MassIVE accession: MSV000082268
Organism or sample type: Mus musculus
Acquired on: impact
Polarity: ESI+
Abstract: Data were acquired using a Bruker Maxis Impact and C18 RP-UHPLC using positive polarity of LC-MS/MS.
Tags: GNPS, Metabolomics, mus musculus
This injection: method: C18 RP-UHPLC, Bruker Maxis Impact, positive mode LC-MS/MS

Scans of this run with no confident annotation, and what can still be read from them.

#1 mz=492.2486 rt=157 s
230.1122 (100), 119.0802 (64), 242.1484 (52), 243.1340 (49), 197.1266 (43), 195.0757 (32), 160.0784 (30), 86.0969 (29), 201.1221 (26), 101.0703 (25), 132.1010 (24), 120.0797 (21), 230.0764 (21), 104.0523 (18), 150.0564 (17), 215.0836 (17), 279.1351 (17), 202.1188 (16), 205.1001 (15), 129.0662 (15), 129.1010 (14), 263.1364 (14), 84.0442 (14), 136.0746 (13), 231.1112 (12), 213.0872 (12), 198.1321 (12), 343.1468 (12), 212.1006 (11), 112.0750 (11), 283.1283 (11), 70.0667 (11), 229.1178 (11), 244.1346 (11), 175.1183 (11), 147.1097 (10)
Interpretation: Likely formula C20H37N5O7S ([M+H]+, ion C20H38N5O7S+). (p = 0.73).
Candidates for C20H37N5O7S [M+H]+, with the chance of each: CSCCC(N)C(=O)NC(C(=O)NC(CCC(N)=O)C(=O)NC(CC(C)C)C(=O)O)C(C)O (in silico): 0.08; CCC(C)C(NC(=O)C(CCC(N)=O)NC(=O)C(NC(=O)C(N)CCSC)C(C)O)C(=O)O (in silico): 0.04; none of these: 0.88
Peak assignments: 84.0442: C4H6NO+; 86.0969: C5H12N+; 101.0703: C4H9N2O+; 104.0523: C4H10NS+; 112.0750: C6H10NO+; 119.0802: C4H11N2O2+; 129.0662: C5H9N2O2+; 132.1010: C6H14NO2+; 136.0746: C8H10NO+; 160.0784: C7H14NOS+; 175.1183: C6H15N4O2+; 195.0757: C9H11N2O3+; 197.1266: C10H17N2O2+; 201.1221: C9H17N2O3+; 229.1178: C10H17N2O4+; 230.0764: C8H12N3O5+; 230.1122: C9H16N3O4+; 231.1112: C13H15N2O2+; 242.1484: C11H20N3O3+; 243.1340: C11H19N2O4+; 279.1351: C11H23N2O4S+; 283.1283: C13H19N2O5+

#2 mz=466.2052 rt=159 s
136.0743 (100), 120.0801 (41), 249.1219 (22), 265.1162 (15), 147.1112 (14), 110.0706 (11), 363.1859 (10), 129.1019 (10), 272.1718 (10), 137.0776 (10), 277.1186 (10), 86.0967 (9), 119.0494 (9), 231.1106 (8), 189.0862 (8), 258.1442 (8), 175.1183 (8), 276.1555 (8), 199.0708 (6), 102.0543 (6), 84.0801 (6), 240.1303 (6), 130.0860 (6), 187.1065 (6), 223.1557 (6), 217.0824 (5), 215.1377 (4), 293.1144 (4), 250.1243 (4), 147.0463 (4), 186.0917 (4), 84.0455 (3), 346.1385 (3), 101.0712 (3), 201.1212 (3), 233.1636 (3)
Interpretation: By mass alone: 130.0860 C6H12NO2+, 110.0706 C5H8N3+, 102.0543 C4H8NO2+, 86.0967 C5H12N+, 84.0801 C5H10N+. No confident formula. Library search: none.

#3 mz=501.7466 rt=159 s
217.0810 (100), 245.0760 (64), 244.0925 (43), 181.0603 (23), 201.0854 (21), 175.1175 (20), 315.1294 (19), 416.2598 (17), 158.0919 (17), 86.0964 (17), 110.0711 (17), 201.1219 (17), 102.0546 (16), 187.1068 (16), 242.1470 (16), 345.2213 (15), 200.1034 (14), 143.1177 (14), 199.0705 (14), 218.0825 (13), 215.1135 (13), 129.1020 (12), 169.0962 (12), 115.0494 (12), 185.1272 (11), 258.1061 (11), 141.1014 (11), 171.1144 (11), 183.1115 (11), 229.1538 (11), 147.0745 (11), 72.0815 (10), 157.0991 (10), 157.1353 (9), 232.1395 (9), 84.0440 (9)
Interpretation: By mass alone: 143.1177 C7H15N2O+, 115.0494 C4H7N2O2+, 102.0546 C4H8NO2+, 86.0964 C5H12N+, 84.0440 C4H6NO+. Commonly read as 86.0964 (leucine or isoleucine immonium), though other structures fit. No confident formula. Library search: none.

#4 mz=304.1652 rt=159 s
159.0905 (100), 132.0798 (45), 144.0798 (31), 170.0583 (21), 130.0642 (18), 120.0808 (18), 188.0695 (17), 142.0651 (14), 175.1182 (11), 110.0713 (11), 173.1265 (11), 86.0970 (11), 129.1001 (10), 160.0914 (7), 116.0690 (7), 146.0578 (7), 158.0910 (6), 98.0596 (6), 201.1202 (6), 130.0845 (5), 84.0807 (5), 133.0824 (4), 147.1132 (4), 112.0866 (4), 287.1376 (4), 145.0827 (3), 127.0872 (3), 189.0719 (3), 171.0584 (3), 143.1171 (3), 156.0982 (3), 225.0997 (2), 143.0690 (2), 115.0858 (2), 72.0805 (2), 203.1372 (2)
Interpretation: Likely tryptophylvaline, CC(C)C(NC(=O)C(N)Cc1c[nH]c2ccccc12)C(=O)O or a close isomer (C16H21N3O3, [M+H]+). Class: Carboxylic acids and derivatives. (p = 0.72).
Candidates for C16H21N3O3 [M+H]+, with the chance of each: tryptophylvaline, CC(C)C(NC(=O)C(N)Cc1c[nH]c2ccccc12)C(=O)O: 0.72; none of these: 0.28
Peak assignments: 84.0807: C5H10N+; 86.0970: C5H12N+; 98.0596: C5H8NO+; 110.0713: C5H8N3+ (C11H14O3 lost); 112.0866: C5H10N3+ (C11H12O3 lost); 130.0642: C9H8N+ (C7H14N2O3 lost); 132.0798: C9H10N+ (C7H12N2O3 lost); 142.0651: C10H8N+ (C6H14N2O3 lost); 144.0798: C10H10N+ (C6H12N2O3 lost); 158.0910: C6H12N3O2+ (C10H10O lost); 159.0905: C10H11N2+ (C6H11NO3 lost); 170.0583: C11H8NO+ (C5H14N2O2 lost); 188.0695: C11H10NO2+ (C5H12N2O lost); 287.1376: C16H19N2O3+ (NH3 lost)

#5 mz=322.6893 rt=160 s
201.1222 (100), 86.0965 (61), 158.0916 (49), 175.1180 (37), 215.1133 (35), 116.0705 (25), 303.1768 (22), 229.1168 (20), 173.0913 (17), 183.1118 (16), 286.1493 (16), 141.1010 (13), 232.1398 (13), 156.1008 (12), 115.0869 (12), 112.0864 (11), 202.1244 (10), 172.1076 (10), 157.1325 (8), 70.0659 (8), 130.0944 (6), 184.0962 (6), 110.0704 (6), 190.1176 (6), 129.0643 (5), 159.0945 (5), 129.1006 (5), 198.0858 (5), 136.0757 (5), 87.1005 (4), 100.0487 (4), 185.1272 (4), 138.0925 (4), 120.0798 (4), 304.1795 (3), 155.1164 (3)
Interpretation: By mass alone: 116.0705 C5H10NO2+, 112.0864 C5H10N3+, 110.0704 C5H8N3+, 86.0965 C5H12N+. Commonly read as 86.0965 (leucine or isoleucine immonium), though other structures fit. No confident formula. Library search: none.

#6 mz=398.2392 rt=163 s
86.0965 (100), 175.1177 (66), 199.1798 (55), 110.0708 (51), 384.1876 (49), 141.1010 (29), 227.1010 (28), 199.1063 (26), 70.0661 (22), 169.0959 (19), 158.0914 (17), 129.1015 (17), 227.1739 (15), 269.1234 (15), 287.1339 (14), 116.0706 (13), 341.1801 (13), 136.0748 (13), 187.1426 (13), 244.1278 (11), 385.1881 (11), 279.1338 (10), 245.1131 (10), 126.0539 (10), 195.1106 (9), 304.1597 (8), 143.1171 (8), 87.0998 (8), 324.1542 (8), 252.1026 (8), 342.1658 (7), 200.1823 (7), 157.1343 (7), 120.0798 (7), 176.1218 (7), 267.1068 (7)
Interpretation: By mass alone: 158.0914 C6H12N3O2+, 143.1171 C7H15N2O+, 116.0706 C5H10NO2+, 110.0708 C5H8N3+, 86.0965 C5H12N+. Commonly read as 110.0708 (histidine immonium), 86.0965 (leucine or isoleucine immonium), though other structures fit. Candidate ion formulas, none certain: C18H32N5O5+ (88% of fragment height). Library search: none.

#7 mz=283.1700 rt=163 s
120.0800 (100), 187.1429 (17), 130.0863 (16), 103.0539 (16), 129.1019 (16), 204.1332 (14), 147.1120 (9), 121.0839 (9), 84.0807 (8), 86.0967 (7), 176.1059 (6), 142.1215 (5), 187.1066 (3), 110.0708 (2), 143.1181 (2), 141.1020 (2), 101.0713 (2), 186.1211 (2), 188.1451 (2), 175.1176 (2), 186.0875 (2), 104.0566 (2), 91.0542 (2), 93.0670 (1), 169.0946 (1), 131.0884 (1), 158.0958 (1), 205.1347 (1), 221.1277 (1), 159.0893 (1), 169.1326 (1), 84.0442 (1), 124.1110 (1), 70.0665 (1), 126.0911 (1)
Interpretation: By mass alone: 103.0539 C8H7+, 86.0967 C5H12N+, 84.0807 C5H10N+. No confident formula. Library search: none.

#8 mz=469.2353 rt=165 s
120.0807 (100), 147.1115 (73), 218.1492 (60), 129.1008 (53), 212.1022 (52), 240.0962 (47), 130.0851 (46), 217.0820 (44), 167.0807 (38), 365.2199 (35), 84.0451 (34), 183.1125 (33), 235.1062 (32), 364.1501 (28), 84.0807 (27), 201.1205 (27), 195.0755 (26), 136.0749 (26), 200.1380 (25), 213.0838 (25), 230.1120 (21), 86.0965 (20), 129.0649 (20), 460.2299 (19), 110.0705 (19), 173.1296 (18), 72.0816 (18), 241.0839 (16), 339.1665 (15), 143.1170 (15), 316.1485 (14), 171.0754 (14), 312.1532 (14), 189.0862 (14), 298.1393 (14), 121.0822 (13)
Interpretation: By mass alone: 171.0754 C7H11N2O3+, 167.0807 C8H11N2O2+, 129.0649 C5H9N2O2+, 110.0705 C5H8N3+, 86.0965 C5H12N+, 84.0807 C5H10N+. Commonly read as 110.0705 (histidine immonium), 86.0965 (leucine or isoleucine immonium), 84.0807 (lysine or pipecolate immonium), though other structures fit. No confident formula. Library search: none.

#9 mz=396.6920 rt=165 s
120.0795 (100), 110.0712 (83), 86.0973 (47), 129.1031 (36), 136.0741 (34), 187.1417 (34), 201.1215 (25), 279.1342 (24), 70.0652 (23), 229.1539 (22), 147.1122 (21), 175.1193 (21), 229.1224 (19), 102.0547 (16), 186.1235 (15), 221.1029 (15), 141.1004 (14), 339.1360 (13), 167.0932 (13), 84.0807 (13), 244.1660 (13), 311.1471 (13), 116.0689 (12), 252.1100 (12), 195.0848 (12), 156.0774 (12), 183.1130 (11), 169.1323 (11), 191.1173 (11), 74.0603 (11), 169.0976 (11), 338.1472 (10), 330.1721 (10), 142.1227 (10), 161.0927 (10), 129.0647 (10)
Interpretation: By mass alone: 142.1227 C8H16NO+, 129.0647 C5H9N2O2+, 102.0547 C4H8NO2+, 84.0807 C5H10N+, 74.0603 C3H8NO+, 70.0652 C4H8N+. Commonly read as 70.0652 (proline immonium), though other structures fit. No confident formula. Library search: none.

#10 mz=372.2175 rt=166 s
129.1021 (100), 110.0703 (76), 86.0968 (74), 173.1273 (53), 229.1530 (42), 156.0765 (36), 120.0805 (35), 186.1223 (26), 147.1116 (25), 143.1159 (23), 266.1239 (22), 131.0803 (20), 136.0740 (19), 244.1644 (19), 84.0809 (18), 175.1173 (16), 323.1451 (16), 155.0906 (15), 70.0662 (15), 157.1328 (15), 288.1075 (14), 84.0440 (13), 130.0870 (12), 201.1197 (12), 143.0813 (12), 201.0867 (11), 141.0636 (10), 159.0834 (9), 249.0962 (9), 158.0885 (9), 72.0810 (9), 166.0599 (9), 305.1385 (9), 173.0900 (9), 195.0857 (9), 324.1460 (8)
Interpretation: By mass alone: 157.1328 C8H17N2O+, 131.0803 C5H11N2O2+, 110.0703 C5H8N3+, 86.0968 C5H12N+, 84.0809 C5H10N+, 84.0440 C4H6NO+, 72.0810 C4H10N+. Commonly read as 110.0703 (histidine immonium), 86.0968 (leucine or isoleucine immonium), 84.0809 (lysine or pipecolate immonium), though other structures fit. No confident formula. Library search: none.

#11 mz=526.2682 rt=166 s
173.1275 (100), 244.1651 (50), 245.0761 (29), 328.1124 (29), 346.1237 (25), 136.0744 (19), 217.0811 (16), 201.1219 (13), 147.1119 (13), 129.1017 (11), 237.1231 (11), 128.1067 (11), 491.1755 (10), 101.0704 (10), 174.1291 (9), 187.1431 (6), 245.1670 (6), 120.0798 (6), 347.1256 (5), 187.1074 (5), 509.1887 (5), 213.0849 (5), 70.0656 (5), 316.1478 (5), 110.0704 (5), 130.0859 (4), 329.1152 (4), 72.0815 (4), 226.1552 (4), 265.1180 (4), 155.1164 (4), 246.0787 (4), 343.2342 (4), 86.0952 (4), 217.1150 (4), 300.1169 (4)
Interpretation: By mass alone: 128.1067 C7H14NO+, 101.0704 C4H9N2O+. No confident formula. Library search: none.

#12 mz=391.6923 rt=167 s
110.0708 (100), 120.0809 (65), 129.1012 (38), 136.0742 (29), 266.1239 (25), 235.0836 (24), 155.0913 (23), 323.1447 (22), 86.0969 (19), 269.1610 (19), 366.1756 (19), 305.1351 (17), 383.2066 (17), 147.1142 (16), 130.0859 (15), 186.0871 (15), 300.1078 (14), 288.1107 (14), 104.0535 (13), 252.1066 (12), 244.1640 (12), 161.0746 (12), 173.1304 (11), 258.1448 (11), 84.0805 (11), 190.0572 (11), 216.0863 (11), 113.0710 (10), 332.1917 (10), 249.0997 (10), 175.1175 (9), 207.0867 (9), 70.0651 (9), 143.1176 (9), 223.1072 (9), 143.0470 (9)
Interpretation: By mass alone: 155.0913 C6H11N4O+, 143.1176 C7H15N2O+, 130.0859 C6H12NO2+, 113.0710 C5H9N2O+, 110.0708 C5H8N3+, 84.0805 C5H10N+, 70.0651 C4H8N+. Commonly read as 110.0708 (histidine immonium), though other structures fit. No confident formula. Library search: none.

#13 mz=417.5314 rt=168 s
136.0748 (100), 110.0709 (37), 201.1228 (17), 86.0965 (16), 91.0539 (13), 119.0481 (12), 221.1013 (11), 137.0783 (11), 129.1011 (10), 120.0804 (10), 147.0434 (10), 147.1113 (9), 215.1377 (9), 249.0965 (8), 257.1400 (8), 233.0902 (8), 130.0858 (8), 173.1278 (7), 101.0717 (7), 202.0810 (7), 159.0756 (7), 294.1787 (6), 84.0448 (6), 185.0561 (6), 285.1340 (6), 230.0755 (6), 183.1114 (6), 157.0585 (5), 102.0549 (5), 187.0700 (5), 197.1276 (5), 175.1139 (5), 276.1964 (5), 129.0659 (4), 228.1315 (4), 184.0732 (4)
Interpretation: By mass alone: 173.1278 C8H17N2O2+, 159.0756 C6H11N2O3+, 130.0858 C6H12NO2+, 91.0539 C7H7+, 86.0965 C5H12N+, 84.0448 C4H6NO+. No confident formula. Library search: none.

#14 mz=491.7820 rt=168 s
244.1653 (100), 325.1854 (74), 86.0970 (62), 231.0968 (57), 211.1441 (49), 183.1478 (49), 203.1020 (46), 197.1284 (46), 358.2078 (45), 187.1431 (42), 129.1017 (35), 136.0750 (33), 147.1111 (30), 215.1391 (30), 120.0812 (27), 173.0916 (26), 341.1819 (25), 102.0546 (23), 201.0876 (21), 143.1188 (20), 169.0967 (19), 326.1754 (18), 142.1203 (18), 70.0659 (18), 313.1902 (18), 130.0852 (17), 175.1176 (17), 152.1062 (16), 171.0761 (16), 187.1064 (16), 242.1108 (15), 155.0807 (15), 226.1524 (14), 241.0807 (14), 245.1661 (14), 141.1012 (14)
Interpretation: By mass alone: 155.0807 C7H11N2O2+, 152.1062 C9H14NO+, 136.0750 C8H10NO+, 102.0546 C4H8NO2+. Commonly read as 136.0750 (tyrosine immonium), though other structures fit. No confident formula. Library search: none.

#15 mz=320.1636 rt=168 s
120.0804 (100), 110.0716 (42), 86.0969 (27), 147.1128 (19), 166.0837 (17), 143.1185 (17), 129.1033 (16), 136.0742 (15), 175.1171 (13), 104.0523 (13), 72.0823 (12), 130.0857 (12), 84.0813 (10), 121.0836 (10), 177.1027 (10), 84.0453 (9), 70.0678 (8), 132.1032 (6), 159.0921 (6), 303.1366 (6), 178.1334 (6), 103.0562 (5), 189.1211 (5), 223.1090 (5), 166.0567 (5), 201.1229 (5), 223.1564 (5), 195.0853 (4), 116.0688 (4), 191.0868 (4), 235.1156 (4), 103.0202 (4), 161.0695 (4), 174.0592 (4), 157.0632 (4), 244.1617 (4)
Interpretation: Likely formula C13H25N3O4S ([M+H]+, ion C13H26N3O4S+). This scan alone may not settle the call. (p = 0.90).
Peak assignments: 84.0813: C5H10N+; 86.0969: C5H12N+; 103.0562: C5H11S+; 104.0523: C4H10NS+; 110.0716: C5H8N3+; 130.0857: C6H12NO2+ (C7H14N2O2S lost); 136.0742: C8H10NO+ (C5H16N2O3S lost); 178.1334: C10H16N3+ (C3H10O4S lost); 201.1229: C9H17N2O3+ (C4H9NOS lost); 223.1090: C8H19N2O3S+ (C5H7NO lost); 303.1366: C13H23N2O4S+ (NH3 lost)

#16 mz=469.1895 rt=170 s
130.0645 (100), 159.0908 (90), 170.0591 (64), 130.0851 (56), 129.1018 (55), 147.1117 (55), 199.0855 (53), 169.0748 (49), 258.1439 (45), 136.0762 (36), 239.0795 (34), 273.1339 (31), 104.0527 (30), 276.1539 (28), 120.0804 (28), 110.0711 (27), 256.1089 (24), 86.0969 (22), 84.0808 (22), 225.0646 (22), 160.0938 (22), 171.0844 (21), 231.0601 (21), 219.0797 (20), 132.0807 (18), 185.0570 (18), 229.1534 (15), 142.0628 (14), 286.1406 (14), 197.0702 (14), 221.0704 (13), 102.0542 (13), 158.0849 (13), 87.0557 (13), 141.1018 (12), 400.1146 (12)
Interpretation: By mass alone: 159.0908 C10H11N2+, 141.1018 C7H13N2O+, 132.0807 C9H10N+, 130.0645 C9H8N+, 102.0542 C4H8NO2+, 84.0808 C5H10N+. Commonly read as 159.0908 (tryptophan immonium), 130.0645 (indole methylene), 84.0808 (lysine or pipecolate immonium), though other structures fit. Candidate ion formulas, none certain: C24H29N4O4S+ (92% of fragment height). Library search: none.
